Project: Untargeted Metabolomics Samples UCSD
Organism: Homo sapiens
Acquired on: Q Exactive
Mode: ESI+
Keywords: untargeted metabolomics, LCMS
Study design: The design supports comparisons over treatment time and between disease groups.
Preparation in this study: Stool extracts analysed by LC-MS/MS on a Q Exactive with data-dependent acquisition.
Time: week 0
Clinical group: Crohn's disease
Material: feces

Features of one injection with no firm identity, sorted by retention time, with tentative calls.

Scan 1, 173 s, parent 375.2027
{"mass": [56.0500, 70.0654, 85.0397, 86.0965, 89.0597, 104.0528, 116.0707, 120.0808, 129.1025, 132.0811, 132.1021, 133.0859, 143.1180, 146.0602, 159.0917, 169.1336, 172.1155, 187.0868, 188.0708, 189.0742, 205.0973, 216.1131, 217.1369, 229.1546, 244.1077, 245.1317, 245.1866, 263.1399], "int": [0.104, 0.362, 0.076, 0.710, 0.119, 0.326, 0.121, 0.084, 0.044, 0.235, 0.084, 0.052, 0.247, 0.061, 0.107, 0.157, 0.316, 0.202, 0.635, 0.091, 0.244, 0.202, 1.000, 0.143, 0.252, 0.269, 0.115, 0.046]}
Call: Tentative composition C19H27N4O4+. This ion alone may not settle the call. (p = 0.76).
Assigned peaks: 56.0500 C3H6N+ | 70.0654 C4H8N+ | 85.0397 C3H5N2O+ | 86.0965 C5H12N+ | 116.0707 C5H10NO2+ | 120.0808 C8H10N+ | 129.1025 C6H13N2O+ | 132.0811 C9H10N+ | 132.1021 C6H14NO2+ | 143.1180 C7H15N2O+ | 146.0602 C9H8NO+ | 159.0917 C10H11N2+ | 169.1336 C9H17N2O+ | 187.0868 C11H11N2O+ | 188.0708 C11H10NO2+ | 205.0973 C11H13N2O2+ | 216.1131 C12H14N3O+ | 229.1546 C11H21N2O3+ | 244.1077 C13H14N3O2+ | 263.1399 C14H19N2O3+

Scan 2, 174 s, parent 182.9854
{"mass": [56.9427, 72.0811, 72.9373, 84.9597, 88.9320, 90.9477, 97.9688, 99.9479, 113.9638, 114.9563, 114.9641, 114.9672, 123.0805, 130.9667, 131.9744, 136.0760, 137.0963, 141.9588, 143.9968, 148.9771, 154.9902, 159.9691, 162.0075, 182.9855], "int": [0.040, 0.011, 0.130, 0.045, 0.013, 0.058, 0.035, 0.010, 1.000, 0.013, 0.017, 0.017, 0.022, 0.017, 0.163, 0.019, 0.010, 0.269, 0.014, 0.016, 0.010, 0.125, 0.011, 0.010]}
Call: Likely inorganic or metal-containing ion. (p = 0.80)

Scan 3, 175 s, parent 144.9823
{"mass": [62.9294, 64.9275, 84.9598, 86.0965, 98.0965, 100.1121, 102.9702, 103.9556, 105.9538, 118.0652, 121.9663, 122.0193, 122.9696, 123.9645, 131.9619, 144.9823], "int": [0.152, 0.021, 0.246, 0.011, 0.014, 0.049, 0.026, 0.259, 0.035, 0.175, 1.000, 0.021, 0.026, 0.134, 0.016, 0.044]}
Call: Likely inorganic or metal-containing ion. (p = 0.80)

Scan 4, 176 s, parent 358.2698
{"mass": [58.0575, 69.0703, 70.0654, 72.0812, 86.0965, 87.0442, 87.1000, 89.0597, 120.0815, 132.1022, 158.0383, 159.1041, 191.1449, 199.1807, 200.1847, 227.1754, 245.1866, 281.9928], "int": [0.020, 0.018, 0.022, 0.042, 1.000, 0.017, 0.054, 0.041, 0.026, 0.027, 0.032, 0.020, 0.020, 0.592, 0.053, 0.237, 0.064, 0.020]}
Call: C18H36N3O4+; most likely C18H35N3O4 as [M+H]+. No structure assigned. (p = 0.99).
Structure candidates for C18H35N3O4 [M+H]+, most likely first: 15% Leu-leu-leu, CC(C)CC(N)C(=O)NC(CC(C)C)C(=O)NC(CC(C)C)C(=O)O | 4% Ile-Ile-Ile, CCC(C)C(N)C(=O)NC(C(=O)NC(C(=O)O)C(C)CC)C(C)CC | 81% something else
Assigned peaks: 72.0812 C4H10N+ | 86.0965 C5H12N+ | 199.1807 C11H23N2O+ | 227.1754 C12H23N2O2+ | 245.1866 C12H25N2O3+

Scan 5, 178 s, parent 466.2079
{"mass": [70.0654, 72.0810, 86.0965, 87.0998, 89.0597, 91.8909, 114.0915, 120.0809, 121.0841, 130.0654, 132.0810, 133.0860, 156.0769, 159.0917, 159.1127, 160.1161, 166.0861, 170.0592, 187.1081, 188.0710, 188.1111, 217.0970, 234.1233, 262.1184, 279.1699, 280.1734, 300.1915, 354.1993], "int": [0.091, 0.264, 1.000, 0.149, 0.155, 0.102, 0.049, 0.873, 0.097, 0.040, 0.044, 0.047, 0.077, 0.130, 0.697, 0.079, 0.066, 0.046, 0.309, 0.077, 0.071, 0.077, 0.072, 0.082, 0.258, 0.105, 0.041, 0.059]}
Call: [M+H]+ of C24H27N5O5; a weak lead is NC(=O)CC(NC(=O)C(N)Cc1ccccc1)C(=O)NC(Cc1c[nH]c2ccccc12)C(=O)O or something close to it. Likely class: Polypeptides. This scan alone may not settle the call. (p = 0.56).
Structure candidates for C24H27N5O5 [M+H]+, most likely first: 56% NC(=O)CC(NC(=O)C(N)Cc1ccccc1)C(=O)NC(Cc1c[nH]c2ccccc12)C(=O)O | 44% something else
Assigned peaks: 70.0654 C4H8N+ | 72.0810 C4H10N+ | 86.0965 C5H12N+ | 114.0915 C6H12NO+ | 120.0809 C8H10N+ | 132.0810 C9H10N+ | 156.0769 C6H10N3O2+ | 159.0917 C10H11N2+ | 159.1127 C7H15N2O2+ | 166.0861 C9H12NO2+ | 187.1081 C8H15N2O3+ | 188.0710 C11H10NO2+ | 217.0970 C12H13N2O2+ | 234.1233 C12H16N3O2+ | 262.1184 C13H16N3O3+ | 279.1699 C15H23N2O3+

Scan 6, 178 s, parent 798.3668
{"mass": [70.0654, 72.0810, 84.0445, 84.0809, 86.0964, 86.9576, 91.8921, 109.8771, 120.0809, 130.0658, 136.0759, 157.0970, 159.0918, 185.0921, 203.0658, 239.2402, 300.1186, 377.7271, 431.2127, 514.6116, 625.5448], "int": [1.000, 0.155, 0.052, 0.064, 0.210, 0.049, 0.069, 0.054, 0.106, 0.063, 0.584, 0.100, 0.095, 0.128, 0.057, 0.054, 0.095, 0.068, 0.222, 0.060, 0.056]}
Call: Low-mass fragments fit 159.0918 C10H11N2+, 157.0970 C7H13N2O2+, 136.0759 C8H10NO+, 120.0809 C8H10N+, 86.0964 C5H12N+, 84.0809 C5H10N+, 84.0445 C4H6NO+, 72.0810 C4H10N+, 70.0654 C4H8N+.

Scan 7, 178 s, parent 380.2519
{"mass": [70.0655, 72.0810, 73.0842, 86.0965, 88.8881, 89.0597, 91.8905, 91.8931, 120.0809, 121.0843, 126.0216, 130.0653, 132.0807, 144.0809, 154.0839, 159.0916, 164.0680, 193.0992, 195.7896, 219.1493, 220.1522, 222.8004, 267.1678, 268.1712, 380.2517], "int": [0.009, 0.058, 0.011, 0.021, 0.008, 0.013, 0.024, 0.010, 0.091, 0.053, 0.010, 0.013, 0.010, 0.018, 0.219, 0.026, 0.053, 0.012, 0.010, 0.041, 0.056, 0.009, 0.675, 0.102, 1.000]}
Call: C18H35N3NaO4+; most likely C18H35N3O4 as [M+Na]+. No structure assigned. (p = 0.88).
Assigned peaks: 72.0810 C4H10N+ | 120.0809 C8H10N+ | 154.0839 C6H13NNaO2+ | 164.0680 C7H11NNaO2+ | 267.1678 C12H24N2NaO3+ | 380.2517 C18H35N3NaO4+ (precursor)

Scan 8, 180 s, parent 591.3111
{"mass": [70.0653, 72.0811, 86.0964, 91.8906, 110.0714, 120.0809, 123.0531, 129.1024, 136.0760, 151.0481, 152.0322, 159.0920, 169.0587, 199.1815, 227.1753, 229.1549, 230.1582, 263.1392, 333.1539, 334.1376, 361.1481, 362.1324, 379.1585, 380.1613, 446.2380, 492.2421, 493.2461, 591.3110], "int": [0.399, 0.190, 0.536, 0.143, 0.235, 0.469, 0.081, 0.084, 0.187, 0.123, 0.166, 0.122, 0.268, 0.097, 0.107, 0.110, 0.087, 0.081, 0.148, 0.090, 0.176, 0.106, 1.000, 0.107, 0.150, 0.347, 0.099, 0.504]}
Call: C26H44N6NaO8+; most likely C26H44N6O8 as [M+Na]+. No structure assigned. This ion alone may not settle the call. (p = 0.82).
Assigned peaks: 70.0653 C4H8N+ | 72.0811 C4H10N+ | 86.0964 C5H12N+ | 110.0714 C5H8N3+ | 120.0809 C8H10N+ | 123.0531 C4H8N2NaO+ | 129.1024 C6H13N2O+ | 136.0760 C8H10NO+ | 151.0481 C5H8N2NaO2+ | 152.0322 C5H7NNaO3+ | 159.0920 C10H11N2+ | 169.0587 C5H10N2NaO3+ | 199.1815 C11H23N2O+ | 227.1753 C12H23N2O2+ | 229.1549 C11H21N2O3+ | 230.1582 C7H21N5NaO2+ | 263.1392 C14H19N2O3+ | 334.1376 C14H21N3NaO5+ | 361.1481 C15H22N4NaO5+ | 362.1324 C15H21N3NaO6+ | 446.2380 C20H33N5NaO5+ | 492.2421 C21H35N5NaO7+ loss of C5H9NO | 591.3110 C26H44N6NaO8+ (precursor)

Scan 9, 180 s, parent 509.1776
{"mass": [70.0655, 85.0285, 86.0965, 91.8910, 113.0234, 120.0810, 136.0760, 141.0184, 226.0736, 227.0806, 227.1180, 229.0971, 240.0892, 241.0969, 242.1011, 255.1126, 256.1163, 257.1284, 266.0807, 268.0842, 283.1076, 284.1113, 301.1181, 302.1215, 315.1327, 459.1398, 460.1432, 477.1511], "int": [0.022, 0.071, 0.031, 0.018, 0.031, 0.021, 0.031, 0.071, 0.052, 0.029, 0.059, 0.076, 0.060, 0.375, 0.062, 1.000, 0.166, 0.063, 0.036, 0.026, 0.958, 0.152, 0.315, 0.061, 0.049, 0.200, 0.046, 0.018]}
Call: Low-mass fragments fit 141.0184 C6H5O4+, 85.0285 C4H5O2+. Formula candidates: C24H33N2O6S2+ (score 0.38, explains 94%).

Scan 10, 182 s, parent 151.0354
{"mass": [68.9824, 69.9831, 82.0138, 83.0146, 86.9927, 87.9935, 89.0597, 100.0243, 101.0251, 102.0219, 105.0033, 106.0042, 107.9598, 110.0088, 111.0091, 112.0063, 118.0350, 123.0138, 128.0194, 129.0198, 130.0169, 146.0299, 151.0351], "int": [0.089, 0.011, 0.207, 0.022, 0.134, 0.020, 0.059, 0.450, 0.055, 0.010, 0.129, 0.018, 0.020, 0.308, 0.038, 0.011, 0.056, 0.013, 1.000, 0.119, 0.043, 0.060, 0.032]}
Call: Probably not a sample metabolite as such: magnesium adduct ion, MgC5H7N2O2+. (p = 0.79)

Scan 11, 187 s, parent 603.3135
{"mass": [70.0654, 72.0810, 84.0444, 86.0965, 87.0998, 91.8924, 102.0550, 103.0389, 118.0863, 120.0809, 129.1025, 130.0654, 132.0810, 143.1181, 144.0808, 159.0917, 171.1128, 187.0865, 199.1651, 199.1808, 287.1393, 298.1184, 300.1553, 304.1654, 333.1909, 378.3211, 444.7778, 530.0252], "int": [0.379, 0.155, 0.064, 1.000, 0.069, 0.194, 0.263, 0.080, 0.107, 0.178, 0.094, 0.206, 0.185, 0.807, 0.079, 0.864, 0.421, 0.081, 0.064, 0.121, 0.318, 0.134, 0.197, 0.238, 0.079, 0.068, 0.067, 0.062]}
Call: [M+H]+ of C29H42N6O8; a weak lead is CC(C)CC(NC(=O)C(CCC(=O)O)NC(=O)CN)C(=O)NC(C(=O)NC(Cc1c[nH]c2ccccc12)C(=O)O)C(C)C or something close to it. Likely class: Polypeptides. (p = 0.51).
Assigned peaks: 70.0654 C4H8N+ | 72.0810 C4H10N+ | 84.0444 C4H6NO+ | 86.0965 C5H12N+ | 102.0550 C4H8NO2+ | 103.0389 C4H7O3+ | 118.0863 C5H12NO2+ | 120.0809 C8H10N+ | 129.1025 C6H13N2O+ | 130.0654 C9H8N+ | 132.0810 C9H10N+ | 143.1181 C7H15N2O+ | 144.0808 C10H10N+ | 159.0917 C10H11N2+ | 171.1128 C8H15N2O2+ | 187.0865 C11H11N2O+ | 199.1808 C11H23N2O+ | 287.1393 C16H19N2O3+ | 298.1184 C16H16N3O3+ | 300.1553 C13H22N3O5+ | 304.1654 C16H22N3O3+ | 333.1909 C16H29O7+

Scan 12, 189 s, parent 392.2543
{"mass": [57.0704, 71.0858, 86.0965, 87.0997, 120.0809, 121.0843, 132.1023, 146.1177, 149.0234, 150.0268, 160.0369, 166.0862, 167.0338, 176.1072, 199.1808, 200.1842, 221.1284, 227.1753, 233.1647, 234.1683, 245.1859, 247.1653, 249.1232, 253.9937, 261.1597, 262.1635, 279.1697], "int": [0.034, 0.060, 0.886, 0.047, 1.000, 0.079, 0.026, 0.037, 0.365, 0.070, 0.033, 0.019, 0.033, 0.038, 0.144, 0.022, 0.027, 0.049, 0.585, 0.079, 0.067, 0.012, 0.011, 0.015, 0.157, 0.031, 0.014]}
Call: [M+H]+ of C21H33N3O4; a weak lead is Leu-Phe-Ile, CCC(C)C(NC(=O)C(Cc1ccccc1)NC(=O)C(N)CC(C)C)C(=O)O or something close to it. (p = 0.53).
Structure candidates for C21H33N3O4 [M+H]+, most likely first: 9% Ile-Phe-Ile, CCC(C)C(N)C(=O)NC(Cc1ccccc1)C(=O)NC(C(=O)O)C(C)CC | 7% Leu-Phe-Ile, CCC(C)C(NC(=O)C(Cc1ccccc1)NC(=O)C(N)CC(C)C)C(=O)O | 5% Leu-Phe-Leu, CC(C)CC(N)C(=O)NC(Cc1ccccc1)C(=O)NC(CC(C)C)C(=O)O | 3% Ile-Phe-Leu, CCC(C)C(N)C(=O)NC(Cc1ccccc1)C(=O)NC(CC(C)C)C(=O)O | 76% something else
Assigned peaks: 71.0858 C5H11+ | 86.0965 C5H12N+ | 120.0809 C8H10N+ | 149.0234 C8H5O3+ | 199.1808 C11H23N2O+ | 227.1753 C12H23N2O2+ | 233.1647 C14H21N2O+ | 245.1859 C12H25N2O3+ | 261.1597 C15H21N2O2+

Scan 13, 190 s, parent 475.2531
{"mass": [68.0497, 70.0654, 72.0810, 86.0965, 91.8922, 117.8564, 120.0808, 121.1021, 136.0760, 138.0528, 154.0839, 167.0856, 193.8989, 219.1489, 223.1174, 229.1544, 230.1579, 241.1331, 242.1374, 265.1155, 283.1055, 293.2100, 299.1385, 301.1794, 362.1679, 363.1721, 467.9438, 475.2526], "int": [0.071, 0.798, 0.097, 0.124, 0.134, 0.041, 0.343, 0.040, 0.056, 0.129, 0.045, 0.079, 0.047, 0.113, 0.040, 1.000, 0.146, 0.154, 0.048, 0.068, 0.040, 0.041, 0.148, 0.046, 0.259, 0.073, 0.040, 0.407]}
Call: C22H36N4NaO6+; most likely C22H36N4O6 as [M+Na]+. No structure assigned. This ion alone may not settle the call. (p = 0.80).
Assigned peaks: 68.0497 C4H6N+ | 70.0654 C4H8N+ | 72.0810 C4H10N+ | 86.0965 C5H12N+ | 120.0808 C8H10N+ | 121.1021 C9H13+ | 136.0760 C8H10NO+ | 138.0528 C5H9NNaO2+ | 154.0839 C6H13NNaO2+ | 167.0856 C13H11+ | 219.1489 C13H19N2O+ | 229.1544 C11H21N2O3+ | 241.1331 C15H17N2O+ | 265.1155 C11H18N2NaO4+ | 301.1794 C19H25O3+ | 362.1679 C16H25N3NaO5+ | 475.2526 C22H36N4NaO6+ (precursor)

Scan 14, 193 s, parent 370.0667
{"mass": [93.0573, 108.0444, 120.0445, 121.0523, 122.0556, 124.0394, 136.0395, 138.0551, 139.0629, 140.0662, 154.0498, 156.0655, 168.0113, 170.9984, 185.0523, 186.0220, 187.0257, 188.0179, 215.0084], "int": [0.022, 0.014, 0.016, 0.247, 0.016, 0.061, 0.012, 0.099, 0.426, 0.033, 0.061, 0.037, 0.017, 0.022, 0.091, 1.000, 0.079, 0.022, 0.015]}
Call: [M+H]+ of C15H13F2N3O4S; best candidate, uncertain: COc1c(CS(=O)c2nc3ccc(OC(F)F)cc3[nH]2)[nH]ccc1=O. Likely class: Benzimidazoles. (p = 0.62).
Structure candidates for C15H13F2N3O4S [M+H]+, most likely first: 62% COc1c(CS(=O)c2nc3ccc(OC(F)F)cc3[nH]2)[nH]ccc1=O | 4% COc1ccnc(CS(=O)c2nc3ccc(OC(F)F)cc3[nH]2)c1O (in silico) | 34% something else
Assigned peaks: 121.0523 C7H7NO+• | 124.0394 C6H6NO2+ | 138.0551 C7H8NO2+ | 139.0629 C7H9NO2+• | 185.0523 C8H7F2N2O+ | 186.0220 C7H8NO3S+

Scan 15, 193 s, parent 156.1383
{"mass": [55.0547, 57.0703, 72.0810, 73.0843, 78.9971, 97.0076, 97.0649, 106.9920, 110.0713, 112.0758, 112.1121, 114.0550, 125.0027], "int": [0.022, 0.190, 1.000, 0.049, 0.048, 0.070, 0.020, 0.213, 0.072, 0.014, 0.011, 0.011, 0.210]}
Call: C9H18NO+; most likely C9H17NO as [M+H]+. No structure assigned. (p = 0.81).
Assigned peaks: 57.0703 C4H9+ loss of C5H9NO | 72.0810 C4H10N+ loss of C5H8O

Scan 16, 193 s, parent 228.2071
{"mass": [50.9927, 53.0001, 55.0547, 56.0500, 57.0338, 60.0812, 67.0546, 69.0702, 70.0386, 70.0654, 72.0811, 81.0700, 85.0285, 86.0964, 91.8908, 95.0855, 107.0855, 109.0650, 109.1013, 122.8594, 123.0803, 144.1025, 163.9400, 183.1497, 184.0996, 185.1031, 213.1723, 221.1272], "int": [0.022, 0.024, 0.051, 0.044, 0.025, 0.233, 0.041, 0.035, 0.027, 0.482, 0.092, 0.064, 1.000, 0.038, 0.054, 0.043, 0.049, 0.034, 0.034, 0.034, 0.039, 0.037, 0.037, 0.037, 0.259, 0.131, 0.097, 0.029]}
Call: Tentative composition C12H26N3O+. This scan alone may not settle the call.

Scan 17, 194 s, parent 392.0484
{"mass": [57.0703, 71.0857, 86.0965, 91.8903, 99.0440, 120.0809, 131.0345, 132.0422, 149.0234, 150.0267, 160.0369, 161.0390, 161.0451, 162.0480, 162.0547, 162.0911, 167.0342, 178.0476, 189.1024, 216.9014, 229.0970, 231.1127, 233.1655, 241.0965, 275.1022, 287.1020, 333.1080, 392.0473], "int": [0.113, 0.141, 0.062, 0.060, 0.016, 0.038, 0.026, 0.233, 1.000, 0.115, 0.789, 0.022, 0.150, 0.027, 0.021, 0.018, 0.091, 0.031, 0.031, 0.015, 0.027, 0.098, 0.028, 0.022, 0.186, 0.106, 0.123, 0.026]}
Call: Tentative composition C15H13F2N3NaO4S+. (p = 0.53).
Structure candidates for C15H13F2N3O4S [M+Na]+, most likely first: 40% COc1c(CS(=O)c2nc3ccc(OC(F)F)cc3[nH]2)[nH]ccc1=O | 60% something else
Assigned peaks: 57.0703 C4H9+ | 71.0857 C5H11+ | 132.0422 C6H7NNaO+ | 160.0369 C7H7NNaO2+ | 392.0473 C15H13F2N3NaO4S+ (precursor)

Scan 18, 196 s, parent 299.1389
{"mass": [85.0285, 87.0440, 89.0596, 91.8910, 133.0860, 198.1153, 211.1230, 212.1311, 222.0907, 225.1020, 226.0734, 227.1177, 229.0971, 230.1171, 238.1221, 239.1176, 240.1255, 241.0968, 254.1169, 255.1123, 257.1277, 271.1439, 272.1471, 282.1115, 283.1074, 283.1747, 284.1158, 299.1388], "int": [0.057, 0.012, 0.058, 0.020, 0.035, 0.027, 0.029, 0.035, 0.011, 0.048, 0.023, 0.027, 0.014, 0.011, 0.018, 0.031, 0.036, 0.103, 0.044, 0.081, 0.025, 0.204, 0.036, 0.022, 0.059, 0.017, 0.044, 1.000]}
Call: C17H19N2O3+; most likely C17H18N2O3 as [M+H]+. No structure assigned. (p = 0.70).
Structure candidates for C17H18N2O3 [M+H]+, most likely first: 6% CCc1cc(=O)n(C)c2c3c4c(cc12)C(C)=CC(O)N4CO3 | 5% CCc1cc(=O)[nH]c2c(O)c3c(cc12)c(CC)cc(=O)n3C | 3% COc1c2c(cc3c(C)cc(=O)n(C)c13)c(C)cc(=O)n2C | 86% something else
Assigned peaks: 85.0285 C4H5O2+ | 87.0440 C4H7O2+ | 198.1153 C13H14N2+• | 211.1230 C14H15N2+ loss of C3H4O3 | 212.1311 C14H16N2+• | 222.0907 C15H12NO+ loss of C2H7NO2 | 225.1020 C14H13N2O+ loss of C3H6O2 | 226.0734 C13H10N2O2+• | 227.1177 C14H15N2O+ loss of C3H4O2 | 229.0971 C13H13N2O2+ loss of C4H6O | 230.1171 C14H16NO2+ loss of C3H3NO | 238.1221 C16H16NO+ loss of CH3NO2 | 239.1176 C15H15N2O+ loss of C2H4O2 | 240.1255 C15H16N2O+• | 241.0968 C14H13N2O2+ loss of C3H6O | 254.1169 C16H16NO2+ loss of CH3NO | 255.1123 C15H15N2O2+ loss of C2H4O | 257.1277 C15H17N2O2+ loss of C2H2O | 271.1439 C16H19N2O2+ loss of CO | 283.1074 C16H15N2O3+ loss of CH4 | 284.1158 C16H16N2O3+• | 299.1388 C17H19N2O3+ (precursor)

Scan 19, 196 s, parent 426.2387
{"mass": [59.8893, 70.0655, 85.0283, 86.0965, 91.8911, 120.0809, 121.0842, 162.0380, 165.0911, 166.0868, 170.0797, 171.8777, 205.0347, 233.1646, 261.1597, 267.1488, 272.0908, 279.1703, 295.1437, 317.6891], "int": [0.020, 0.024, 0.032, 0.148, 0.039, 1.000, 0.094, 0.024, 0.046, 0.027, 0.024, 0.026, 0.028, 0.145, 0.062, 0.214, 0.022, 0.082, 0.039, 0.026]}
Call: [M+H]+ of C24H31N3O4; a weak lead is Leu-Phe-Phe, CC(C)CC(N)C(=O)NC(Cc1ccccc1)C(=O)NC(Cc1ccccc1)C(=O)O or something close to it. Likely class: Polypeptides. (p = 0.53).
Structure candidates for C24H31N3O4 [M+H]+, most likely first: 25% Phe-Leu-Phe, CC(C)CC(NC(=O)C(N)Cc1ccccc1)C(=O)NC(Cc1ccccc1)C(=O)O | 14% Leu-Phe-Phe, CC(C)CC(N)C(=O)NC(Cc1ccccc1)C(=O)NC(Cc1ccccc1)C(=O)O | 4% Phe-Phe-Leu, CC(C)CC(NC(=O)C(Cc1ccccc1)NC(=O)C(N)Cc1ccccc1)C(=O)O | 3% Phe-Ile-Phe, CCC(C)C(NC(=O)C(N)Cc1ccccc1)C(=O)NC(Cc1ccccc1)C(=O)O | 54% something else
Assigned peaks: 86.0965 C5H12N+ | 120.0809 C8H10N+ | 165.0911 C10H13O2+ | 233.1646 C14H21N2O+ | 261.1597 C15H21N2O2+ | 267.1488 C17H19N2O+ | 279.1703 C15H23N2O3+
